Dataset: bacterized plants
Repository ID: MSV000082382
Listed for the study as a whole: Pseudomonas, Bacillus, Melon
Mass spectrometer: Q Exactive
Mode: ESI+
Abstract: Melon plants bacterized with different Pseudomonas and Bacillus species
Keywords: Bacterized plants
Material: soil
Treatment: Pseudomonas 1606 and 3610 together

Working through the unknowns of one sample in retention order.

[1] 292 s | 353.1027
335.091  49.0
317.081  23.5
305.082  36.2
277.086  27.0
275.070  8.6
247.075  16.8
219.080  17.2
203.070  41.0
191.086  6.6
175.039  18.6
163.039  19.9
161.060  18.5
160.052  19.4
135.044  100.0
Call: Tentatively Savinin, O=C1OCC(Cc2ccc3c(c2)OCO3)C1=Cc1ccc2c(c1)OCO2 or a related isomer (C20H16O6, [M+H]+). (p = 0.62).
Structure candidates, most likely first: Savinin, O=C1OCC(Cc2ccc3c(c2)OCO3)C1=Cc1ccc2c(c1)OCO2 as [M+H]+ (0.46); O=C1OCC(Cc2ccc3c(c2)OCO3)C1=Cc1cccc2c1OCO2 as [M+H]+ (0.10); Parabenzlactone, O=C1OCC(C(O)c2ccc3c(c2)OCO3)C1Cc1ccc2c(c1)OCO2 as [M+H-H2O]+ (0.04); Meridinol, O=C1OCC(Cc2ccc3c(c2)OCO3)C1(O)Cc1ccc2c(c1)OCO2 as [M+H-H2O]+ (0.03); something else (0.37)
Peak formulas, by exact mass: 335.091 C20H15O5+; 317.081 C20H13O4+; 305.082 C19H13O4+; 277.086 C18H13O3+; 275.070 C18H11O3+; 247.075 C17H11O2+; 219.080 C16H11O+; 203.070 C12H11O3+; 191.086 C15H11+; 175.039 C10H7O3+; 163.039 C9H7O3+; 161.060 C10H9O2+; 160.052 C10H8O2+•; 135.044 C8H7O2+

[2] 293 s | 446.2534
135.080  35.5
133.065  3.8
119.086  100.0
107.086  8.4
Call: Ion C25H36NO6+, likely [M+NH4]+ of C25H32O6; structure open. (p = 0.90).
Structure candidates for C25H32O6 [M+NH4]+, most likely first: Cc1ccc(C2OC(C(O)CO)C3OC(c4ccc(C)c(C)c4)OC(C)C3O2)cc1C (0.13); Cc1ccc(C2OC3COC(c4ccc(C(C)C)cc4)OC3C(C(O)CO)O2)cc1C (0.09); Cc1ccc(C2OCC3OC(c4ccc(C(C)C)cc4)OC(C(O)CO)C3O2)cc1C (0.05); something else (0.73)
Peak formulas, by exact mass: 135.080 C9H11O+; 119.086 C9H11+; 107.086 C8H11+

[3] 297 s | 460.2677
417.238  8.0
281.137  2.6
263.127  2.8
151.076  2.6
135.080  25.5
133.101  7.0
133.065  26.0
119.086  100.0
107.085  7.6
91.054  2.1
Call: Ion formula probably C26H38NO6+. This scan alone may not settle the call. (p = 0.78).
Peak formulas, by exact mass: 135.080 C9H11O+; 133.101 C10H13+; 133.065 C9H9O+; 119.086 C9H11+; 107.085 C8H11+

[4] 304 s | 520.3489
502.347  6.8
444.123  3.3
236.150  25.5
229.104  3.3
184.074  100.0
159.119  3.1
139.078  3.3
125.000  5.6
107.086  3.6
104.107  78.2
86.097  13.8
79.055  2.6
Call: Small ions: 104.107 C5H14NO+, 86.097 C5H12N+. Commonly read as 104.107 (choline), though other structures fit.

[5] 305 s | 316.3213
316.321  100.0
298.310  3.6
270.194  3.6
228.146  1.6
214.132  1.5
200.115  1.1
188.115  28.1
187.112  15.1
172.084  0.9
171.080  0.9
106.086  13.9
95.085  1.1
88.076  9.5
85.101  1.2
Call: The ion is C19H42NO2+. This scan alone may not settle the call.

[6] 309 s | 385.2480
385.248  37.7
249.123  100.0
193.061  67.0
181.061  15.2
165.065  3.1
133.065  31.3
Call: Tentative formulas, best first: C23H33N2O3+, score 0.31.

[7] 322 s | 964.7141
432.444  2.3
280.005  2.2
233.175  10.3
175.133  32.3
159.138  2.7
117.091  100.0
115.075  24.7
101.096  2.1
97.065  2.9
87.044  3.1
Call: Likely CC(O)COC(C)COC(C)COC(C)COC(C)COC(C)COC(C)COC(C)COC(C)COC(C)COC(C)COC(C)COC(C)COC(C)COC(C)COC(C)CO (C48H98O17, [M+NH4]+). Class: Organooxygen compounds. (p = 0.75).
Structure candidates for C48H98O17 [M+NH4]+, most likely first: CC(O)COC(C)COC(C)COC(C)COC(C)COC(C)COC(C)COC(C)COC(C)COC(C)COC(C)COC(C)COC(C)COC(C)COC(C)COC(C)CO (0.75); something else (0.25)
Peak formulas, by exact mass: 233.175 C12H25O4+; 175.133 C9H19O3+; 117.091 C6H13O2+; 115.075 C6H11O2+

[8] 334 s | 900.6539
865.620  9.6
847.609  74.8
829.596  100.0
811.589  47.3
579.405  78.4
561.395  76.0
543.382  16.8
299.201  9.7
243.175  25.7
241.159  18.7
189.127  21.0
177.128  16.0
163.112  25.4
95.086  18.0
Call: Small ions: 95.086 C7H11+.
